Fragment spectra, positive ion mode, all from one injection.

MsmsSpectrum(title=1, prec_mz=585.2859, precursor_charge="1+", moz=np.array([585.2908, 454.2306, 429.1985, 415.1995, 411.1872, 385.1976, 357.1772, 300.1556, 298.1395, 287.1429, 286.1397, 266.1134, 243.1340, 229.1184, 201.0870, 189.0871, 183.0766, 173.0923, 171.1128, 171.0765, 169.0609, 155.0816, 146.0813, 143.1180, 143.0817, 132.0657, 129.1024, 127.0868, 116.0709, 86.0970, 86.0606, 84.0450]), height=np.array([0.053, 0.025, 0.048, 0.029, 0.028, 0.027, 0.024, 0.043, 0.025, 0.043, 0.240, 0.036, 0.048, 1.000, 0.046, 0.021, 0.062, 0.039, 0.033, 0.056, 0.025, 0.314, 0.023, 0.100, 0.027, 0.175, 0.084, 0.254, 0.231, 0.042, 0.056, 0.051]), ann=["C25H41N6O10+ precursor", "", "C18H29N4O8+", "", "", "", "", "C13H22N3O5+", "", "", "C12H20N3O5+", "", "C11H19N2O4+", "C10H17N2O4+", "C8H13N2O4+", "", "C8H11N2O3+", "", "", "C7H11N2O3+", "", "C7H11N2O2+", "", "C7H15N2O+", "", "C5H10NO3+", "C6H13N2O+", "C6H11N2O+", "C5H10NO2+", "C5H12N+", "C4H8NO+", "C4H6NO+"])
Assignment: Ion C25H41N6O10+, likely [M+H]+ of C25H40N6O10; structure open. A better scan would help confirm this. Confidence 0.91. Retention time: 1.4 min.

MsmsSpectrum(title=2, prec_mz=456.2466, precursor_charge="1+", moz=np.array([439.2375, 400.2269, 326.1531, 303.1743, 302.1713, 287.1430, 286.1398, 269.1326, 268.1289, 229.1547, 229.1208, 217.1547, 212.0918, 183.1490, 174.0958, 173.0922, 172.0802, 171.0765, 156.0855, 155.0816, 144.1216, 144.0853, 143.1180, 143.0816, 132.1021, 132.0658, 130.0863, 128.0904, 127.0868, 117.0744, 116.0709, 87.0640, 86.0970, 86.0606]), height=np.array([0.032, 0.046, 0.032, 0.158, 0.089, 0.714, 0.484, 0.037, 0.029, 1.000, 0.140, 0.068, 0.761, 0.035, 0.135, 0.287, 0.153, 0.337, 0.194, 0.412, 0.036, 0.056, 0.083, 0.157, 0.036, 0.028, 0.043, 0.302, 0.823, 0.121, 0.448, 0.076, 0.076, 0.347]), ann=["", "", "", "", "C13H24N3O5+", "", "C12H20N3O5+", "", "", "C11H21N2O3+", "C13H15N3O+•", "C10H21N2O3+", "C10H14NO4+", "", "", "C7H13N2O3+", "", "C7H11N2O3+", "", "C7H11N2O2+", "", "", "C7H15N2O+", "C6H11N2O2+", "", "", "C6H12NO2+", "", "C6H11N2O+", "", "C5H10NO2+", "", "C5H12N+", "C4H8NO+"])
Assignment: Ion C20H34N5O7+, likely [M+H]+ of C20H33N5O7; structure open. A better scan would help confirm this. Confidence 0.91. Retention time: 2.0 min.

MsmsSpectrum(title=3, prec_mz=486.2563, precursor_charge="1+", moz=np.array([486.2626, 468.2472, 397.2091, 379.1981, 369.2134, 351.2029, 337.1872, 300.1554, 298.1398, 293.1609, 286.1761, 280.1296, 266.1137, 254.1497, 229.1547, 226.1552, 201.0871, 197.1287, 189.1239, 187.1080, 183.0767, 173.0923, 171.0767, 169.1337, 169.0613, 155.0816, 141.0660, 132.0657, 130.0865, 129.1025, 127.0869, 116.0710, 86.0970, 86.0607, 84.0814, 84.0450]), height=np.array([0.089, 0.108, 0.092, 0.163, 0.183, 0.268, 0.195, 0.118, 0.161, 0.081, 0.365, 0.110, 0.145, 0.052, 0.070, 0.057, 0.204, 0.340, 0.074, 0.087, 0.483, 0.095, 0.050, 1.000, 0.075, 0.320, 0.044, 0.044, 0.145, 0.042, 0.142, 0.189, 0.064, 0.092, 0.064, 0.052]), ann=["", "C21H34N5O7+", "C18H29N4O6+", "C18H27N4O5+", "C17H29N4O5+", "", "", "C13H22N3O5+", "C13H20N3O5+", "", "C13H24N3O4+", "C13H18N3O4+", "C12H16N3O4+", "C12H20N3O3+", "C11H21N2O3+", "C11H20N3O2+", "C8H13N2O4+", "C10H17N2O2+", "C8H17N2O3+", "C8H15N2O3+", "C8H11N2O3+", "C7H13N2O3+", "C7H11N2O3+", "C9H17N2O+", "C7H9N2O3+", "C7H11N2O2+", "C6H9N2O2+", "C5H10NO3+", "C6H12NO2+", "C6H13N2O+", "C6H11N2O+", "C5H10NO2+", "C5H12N+", "C4H8NO+", "C5H10N+", "C4H6NO+"])
Assignment: Ion C21H36N5O8+, likely [M+H]+ of C21H35N5O8; structure open. Confidence 0.83. Retention time: 2.0 min.

MsmsSpectrum(title=4, prec_mz=528.2305, precursor_charge="1+", moz=np.array([528.2312, 510.2202, 492.2097, 399.1872, 397.1916, 379.1598, 351.1664, 287.1424, 286.1398, 268.1293, 230.1218, 229.1184, 225.0871, 222.1239, 215.1022, 207.0768, 197.0919, 181.0608, 179.0813, 173.0923, 171.0765, 155.0816, 143.0817, 132.0657, 129.1026, 127.0868, 116.0710, 102.0553, 86.0606, 84.0815, 84.0450]), height=np.array([0.233, 0.083, 0.039, 0.037, 0.023, 0.038, 0.092, 0.024, 0.749, 0.031, 0.050, 0.596, 0.206, 0.040, 0.036, 0.035, 0.080, 0.028, 0.023, 0.092, 0.106, 0.961, 0.038, 0.214, 0.028, 1.000, 0.062, 0.022, 0.264, 0.022, 0.021]), ann=["C22H34N5O10+ precursor", "C22H32N5O9+", "", "", "", "", "", "", "C12H20N3O5+", "", "", "C10H17N2O4+", "C10H13N2O4+", "", "", "", "C9H13N2O3+", "", "", "C7H13N2O3+", "C7H11N2O3+", "C7H11N2O2+", "", "C5H10NO3+", "", "C6H11N2O+", "C5H10NO2+", "", "C4H8NO+", "", ""])
Assignment: Ion C22H34N5O10+, likely [M+H]+ of C22H33N5O10; structure open. Confidence 0.81. Retention time: 0.7 min.
Chance of each structure for C22H33N5O10 [M+H]+: NC(CCC(=O)O)C(=O)N1CC(O)CC1C(=O)NCC(=O)N1CCCC1C(=O)N1CC(O)CC1C(=O)O (in silico) (0.11); none of these (0.89)

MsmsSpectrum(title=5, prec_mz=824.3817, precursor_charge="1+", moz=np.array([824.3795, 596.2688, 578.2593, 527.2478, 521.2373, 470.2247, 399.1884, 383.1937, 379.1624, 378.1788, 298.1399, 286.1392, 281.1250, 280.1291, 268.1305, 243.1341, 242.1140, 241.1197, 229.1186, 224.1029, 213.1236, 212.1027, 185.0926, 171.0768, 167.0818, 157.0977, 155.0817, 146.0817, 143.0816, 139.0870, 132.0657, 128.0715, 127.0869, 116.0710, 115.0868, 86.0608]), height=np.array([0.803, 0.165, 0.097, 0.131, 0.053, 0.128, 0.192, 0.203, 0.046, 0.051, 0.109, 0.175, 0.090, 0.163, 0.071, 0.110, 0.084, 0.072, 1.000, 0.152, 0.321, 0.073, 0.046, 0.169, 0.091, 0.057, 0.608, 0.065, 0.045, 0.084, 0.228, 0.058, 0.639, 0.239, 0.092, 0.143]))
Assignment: Fragments with one fitting formula: 171.0768 C7H11N2O3+, 167.0818 C8H11N2O2+, 157.0977 C7H13N2O2+, 155.0817 C7H11N2O2+, 146.0817 C6H12NO3+, 139.0870 C7H11N2O+, 132.0657 C5H10NO3+, 128.0715 C6H10NO2+, 127.0869 C6H11N2O+, 116.0710 C5H10NO2+, 115.0868 C5H11N2O+, 86.0608 C4H8NO+. Retention time: 1.9 min.

MsmsSpectrum(title=6, prec_mz=598.3232, precursor_charge="1+", moz=np.array([598.3215, 428.2152, 396.2253, 368.2294, 357.1769, 300.1555, 299.1715, 297.1924, 286.1404, 283.1400, 271.1760, 268.1296, 255.1450, 242.1498, 240.1705, 238.1187, 229.1183, 226.1189, 212.1033, 211.1080, 203.1027, 197.1286, 183.1134, 172.1081, 171.1128, 171.0765, 169.1337, 155.0816, 143.1180, 142.0500, 127.0868, 116.0709, 86.0970, 86.0606]), height=np.array([0.100, 0.056, 0.055, 0.099, 0.138, 1.000, 0.029, 0.024, 0.029, 0.070, 0.022, 0.035, 0.032, 0.022, 0.027, 0.025, 0.045, 0.044, 0.027, 0.038, 0.749, 0.041, 0.021, 0.073, 0.073, 0.034, 0.030, 0.312, 0.169, 0.027, 0.308, 0.021, 0.095, 0.137]), ann=["C26H44N7O9+ precursor", "C18H30N5O7+", "C18H30N5O5+", "", "C15H25N4O6+", "C13H22N3O5+", "", "", "", "", "", "", "", "", "", "", "C10H17N2O4+", "C10H16N3O3+", "", "", "C8H15N2O4+", "C10H17N2O2+", "", "C7H14N3O2+", "C8H15N2O2+", "", "", "C7H11N2O2+", "C7H15N2O+", "", "C6H11N2O+", "", "C5H12N+", "C4H8NO+"])
Assignment: Ion C26H44N7O9+, likely [M+H]+ of C26H43N7O9; structure open. A better scan would help confirm this. Confidence 0.81. Retention time: 2.0 min.

MsmsSpectrum(title=7, prec_mz=311.1713, precursor_charge="1+", moz=np.array([311.1705, 293.1607, 279.1453, 261.1346, 180.0768, 152.1178, 152.0819, 110.0717, 84.0814]), height=np.array([0.090, 0.038, 1.000, 0.096, 0.168, 0.020, 0.222, 0.200, 0.027]), ann=["C14H23N4O4+ precursor", "", "C13H19N4O3+", "C13H17N4O2+", "C8H10N3O2+", "", "C7H10N3O+", "C5H8N3+", ""])
Assignment: Ion C14H23N4O4+, likely [M+H]+ of C14H22N4O4; structure open. Confidence 0.79. Retention time: 1.5 min.

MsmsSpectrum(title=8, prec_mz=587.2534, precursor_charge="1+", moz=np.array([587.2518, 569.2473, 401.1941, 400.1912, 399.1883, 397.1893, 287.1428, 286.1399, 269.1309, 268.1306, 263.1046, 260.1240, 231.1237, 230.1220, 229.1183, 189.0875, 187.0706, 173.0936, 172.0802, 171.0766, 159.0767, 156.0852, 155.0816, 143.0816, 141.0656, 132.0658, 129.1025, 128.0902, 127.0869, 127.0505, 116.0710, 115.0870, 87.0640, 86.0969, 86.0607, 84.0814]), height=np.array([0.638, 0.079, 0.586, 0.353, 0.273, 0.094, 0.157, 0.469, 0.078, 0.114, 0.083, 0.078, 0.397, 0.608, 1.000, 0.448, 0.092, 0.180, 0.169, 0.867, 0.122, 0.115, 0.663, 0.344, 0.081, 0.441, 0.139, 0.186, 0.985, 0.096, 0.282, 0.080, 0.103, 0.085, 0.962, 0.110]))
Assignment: Fragments with one fitting formula: 171.0766 C7H11N2O3+, 159.0767 C6H11N2O3+, 155.0816 C7H11N2O2+, 143.0816 C6H11N2O2+, 141.0656 C6H9N2O2+, 132.0658 C5H10NO3+, 129.1025 C6H13N2O+, 127.0869 C6H11N2O+, 127.0505 C5H7N2O2+, 116.0710 C5H10NO2+, 115.0870 C5H11N2O+, 86.0969 C5H12N+, 86.0607 C4H8NO+, 84.0814 C5H10N+. Retention time: 0.7 min.

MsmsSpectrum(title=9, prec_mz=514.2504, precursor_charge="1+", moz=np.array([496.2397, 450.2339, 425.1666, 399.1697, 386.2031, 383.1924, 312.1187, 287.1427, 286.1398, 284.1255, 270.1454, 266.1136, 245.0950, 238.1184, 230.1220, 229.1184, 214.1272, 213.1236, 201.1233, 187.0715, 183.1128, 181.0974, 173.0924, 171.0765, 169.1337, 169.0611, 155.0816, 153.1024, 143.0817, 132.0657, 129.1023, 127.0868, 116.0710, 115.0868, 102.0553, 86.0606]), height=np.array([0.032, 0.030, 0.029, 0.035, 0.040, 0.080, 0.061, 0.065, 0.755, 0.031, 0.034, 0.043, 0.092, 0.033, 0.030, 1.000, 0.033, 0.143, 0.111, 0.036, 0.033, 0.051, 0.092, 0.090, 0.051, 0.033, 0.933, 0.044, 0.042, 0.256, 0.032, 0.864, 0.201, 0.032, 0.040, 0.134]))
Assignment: Fragments with one fitting formula: 173.0924 C7H13N2O3+, 171.0765 C7H11N2O3+, 169.1337 C9H17N2O+, 155.0816 C7H11N2O2+, 132.0657 C5H10NO3+, 127.0868 C6H11N2O+, 116.0710 C5H10NO2+, 86.0606 C4H8NO+. Tentative formulas, best first: C22H36N5O9+ 0.14. Retention time: 1.0 min.

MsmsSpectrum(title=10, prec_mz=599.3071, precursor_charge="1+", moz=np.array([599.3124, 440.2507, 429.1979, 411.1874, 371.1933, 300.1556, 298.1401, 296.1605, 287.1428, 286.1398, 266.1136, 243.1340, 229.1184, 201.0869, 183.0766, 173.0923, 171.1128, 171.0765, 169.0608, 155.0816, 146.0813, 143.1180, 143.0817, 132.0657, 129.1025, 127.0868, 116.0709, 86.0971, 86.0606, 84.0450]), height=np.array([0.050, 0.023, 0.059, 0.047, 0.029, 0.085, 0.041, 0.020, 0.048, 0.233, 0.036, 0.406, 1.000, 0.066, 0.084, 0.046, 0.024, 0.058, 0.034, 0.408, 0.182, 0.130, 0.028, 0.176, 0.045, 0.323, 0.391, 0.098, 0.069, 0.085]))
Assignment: Fragments with one fitting formula: 171.0765 C7H11N2O3+, 155.0816 C7H11N2O2+, 146.0813 C6H12NO3+, 143.1180 C7H15N2O+, 132.0657 C5H10NO3+, 127.0868 C6H11N2O+, 116.0709 C5H10NO2+, 86.0971 C5H12N+, 86.0606 C4H8NO+, 84.0450 C4H6NO+. Retention time: 2.4 min.

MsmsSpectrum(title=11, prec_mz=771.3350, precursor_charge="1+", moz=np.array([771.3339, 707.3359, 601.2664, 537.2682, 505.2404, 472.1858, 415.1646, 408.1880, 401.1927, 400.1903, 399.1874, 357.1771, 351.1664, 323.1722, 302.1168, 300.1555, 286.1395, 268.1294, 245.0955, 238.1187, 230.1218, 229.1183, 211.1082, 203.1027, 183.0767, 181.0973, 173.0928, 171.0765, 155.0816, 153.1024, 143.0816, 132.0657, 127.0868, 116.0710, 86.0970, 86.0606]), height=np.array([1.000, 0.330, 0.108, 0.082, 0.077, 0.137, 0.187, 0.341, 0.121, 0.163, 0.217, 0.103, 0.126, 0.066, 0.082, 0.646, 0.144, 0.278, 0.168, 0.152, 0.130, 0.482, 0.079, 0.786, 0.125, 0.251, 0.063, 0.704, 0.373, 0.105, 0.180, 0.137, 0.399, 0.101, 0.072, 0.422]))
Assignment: Fragments with one fitting formula: 171.0765 C7H11N2O3+, 155.0816 C7H11N2O2+, 153.1024 C8H13N2O+, 143.0816 C6H11N2O2+, 132.0657 C5H10NO3+, 127.0868 C6H11N2O+, 116.0710 C5H10NO2+, 86.0970 C5H12N+, 86.0606 C4H8NO+. Retention time: 1.2 min.

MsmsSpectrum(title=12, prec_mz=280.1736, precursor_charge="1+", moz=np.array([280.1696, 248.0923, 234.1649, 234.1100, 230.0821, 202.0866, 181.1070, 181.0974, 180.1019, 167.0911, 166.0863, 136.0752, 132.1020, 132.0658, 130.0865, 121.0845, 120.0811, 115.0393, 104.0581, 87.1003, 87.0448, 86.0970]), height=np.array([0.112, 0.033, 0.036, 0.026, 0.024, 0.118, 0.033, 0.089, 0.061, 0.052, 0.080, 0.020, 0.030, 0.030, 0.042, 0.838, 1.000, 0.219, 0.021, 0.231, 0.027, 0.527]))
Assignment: Ion C15H23N2O3+, likely [M+H]+ of C15H22N2O3; structure open. What was isolated is the M+1 isotope of that ion. Confidence 0.86. Retention time: 0.4 min.

MsmsSpectrum(title=13, prec_mz=539.2833, precursor_charge="1+", moz=np.array([539.2828, 440.2145, 424.2195, 408.2246, 383.1927, 380.2288, 325.1506, 311.1714, 286.1398, 283.1766, 268.1294, 254.1498, 236.1394, 229.1184, 226.1551, 213.1236, 212.1031, 211.1082, 208.1449, 183.1127, 181.1335, 173.0922, 171.0765, 169.1336, 157.0971, 155.0816, 143.0816, 142.0498, 132.0657, 129.1024, 127.0868, 116.0709, 114.0554, 86.0970, 86.0606, 84.0814]), height=np.array([0.497, 0.060, 0.049, 0.075, 0.810, 0.035, 0.043, 0.060, 0.678, 0.036, 0.072, 0.107, 0.114, 1.000, 0.030, 0.122, 0.053, 0.044, 0.025, 0.028, 0.025, 0.172, 0.156, 0.088, 0.026, 0.833, 0.043, 0.036, 0.205, 0.027, 0.816, 0.229, 0.024, 0.023, 0.114, 0.035]), ann=["C24H39N6O8+ precursor", "C19H30N5O7+", "C19H30N5O6+", "C19H30N5O5+", "C17H27N4O6+", "", "C14H21N4O5+", "", "C12H20N3O5+", "", "C12H18N3O4+", "C12H20N3O3+", "C12H18N3O2+", "C10H17N2O4+", "", "C10H17N2O3+", "C9H14N3O3+", "C10H15N2O3+", "", "", "", "C7H13N2O3+", "C7H11N2O3+", "C9H17N2O+", "", "C7H11N2O2+", "C6H11N2O2+", "", "C5H10NO3+", "", "C6H11N2O+", "C5H10NO2+", "", "", "C4H8NO+", ""])
Assignment: Best ion formula, uncertain: C24H39N6O8+. Confidence 0.61. Retention time: 1.2 min.

MsmsSpectrum(title=14, prec_mz=410.1924, precursor_charge="1+", moz=np.array([410.1951, 279.0975, 251.1026, 247.1289, 233.0921, 229.1183, 212.0918, 207.1129, 201.1235, 166.0864, 147.0441, 136.0758, 132.1021, 119.0494, 91.0547, 86.0970, 84.0804]), height=np.array([0.024, 0.231, 0.182, 0.127, 0.186, 0.030, 0.042, 0.064, 0.077, 0.024, 0.029, 1.000, 0.072, 0.055, 0.058, 0.130, 0.038]), ann=["C19H28N3O7+ precursor", "C13H15N2O5+", "C12H15N2O4+", "C10H19N2O5+", "C12H13N2O3+", "", "C10H14NO4+", "C11H15N2O2+", "C9H17N2O3+", "", "", "C8H10NO+", "C6H14NO2+", "C8H7O+", "C7H7+", "C5H12N+", ""])
Assignment: [M+H]+ of C19H27N3O7; a weak lead is Tyr-Ile-Asp, CCC(C)C(NC(=O)C(N)Cc1ccc(O)cc1)C(=O)NC(CC(=O)O)C(=O)O or something close to it. Confidence 0.52. Retention time: 2.4 min.

MsmsSpectrum(title=15, prec_mz=691.3295, precursor_charge="1+", moz=np.array([411.1877, 379.1609, 333.1561, 281.1495, 266.1136, 243.1340, 238.1186, 187.1078, 183.0766, 171.0766, 169.0609, 165.1023, 155.0815, 146.0813, 136.0758, 127.0868, 116.0709, 86.0969, 86.0606]), height=np.array([0.349, 0.024, 0.047, 0.147, 0.261, 1.000, 0.031, 0.069, 0.098, 0.038, 0.024, 0.044, 0.032, 0.384, 0.348, 0.040, 0.032, 0.028, 0.066]), ann=["", "", "", "C14H21N2O4+", "C12H16N3O4+", "C11H19N2O4+", "", "C8H15N2O3+", "C8H11N2O3+", "", "", "C9H13N2O+", "", "C6H12NO3+", "C8H10NO+", "C6H11N2O+", "", "", "C4H8NO+"])
Assignment: Ion C32H47N6O11+, likely [M+H]+ of C32H46N6O11; structure open. Confidence 0.84. Retention time: 2.3 min.

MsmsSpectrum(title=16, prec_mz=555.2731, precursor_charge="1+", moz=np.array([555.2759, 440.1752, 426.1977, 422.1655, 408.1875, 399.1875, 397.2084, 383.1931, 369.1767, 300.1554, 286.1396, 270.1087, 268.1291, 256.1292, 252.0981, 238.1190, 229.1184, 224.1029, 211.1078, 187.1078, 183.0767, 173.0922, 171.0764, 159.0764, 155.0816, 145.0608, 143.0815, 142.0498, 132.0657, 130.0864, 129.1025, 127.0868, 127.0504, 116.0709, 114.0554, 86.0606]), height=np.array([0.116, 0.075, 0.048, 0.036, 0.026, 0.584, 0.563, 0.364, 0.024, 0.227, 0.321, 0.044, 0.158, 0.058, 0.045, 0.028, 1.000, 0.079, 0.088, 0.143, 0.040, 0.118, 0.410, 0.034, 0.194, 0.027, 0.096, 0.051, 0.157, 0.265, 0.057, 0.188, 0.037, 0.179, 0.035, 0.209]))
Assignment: Fragments with one fitting formula: 173.0922 C7H13N2O3+, 171.0764 C7H11N2O3+, 155.0816 C7H11N2O2+, 143.0815 C6H11N2O2+, 142.0498 C6H8NO3+, 132.0657 C5H10NO3+, 130.0864 C6H12NO2+, 129.1025 C6H13N2O+, 127.0868 C6H11N2O+, 116.0709 C5H10NO2+, 86.0606 C4H8NO+. Retention time: 1.3 min.

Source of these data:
Sample origin: Alteromonas
MS platform: Q Exactive
Sample: medium: iron-supplemented medium; method: native ESI with post-column iron addition; genotype: wild type; extract: PPL SPE, acidified to pH 2
Study: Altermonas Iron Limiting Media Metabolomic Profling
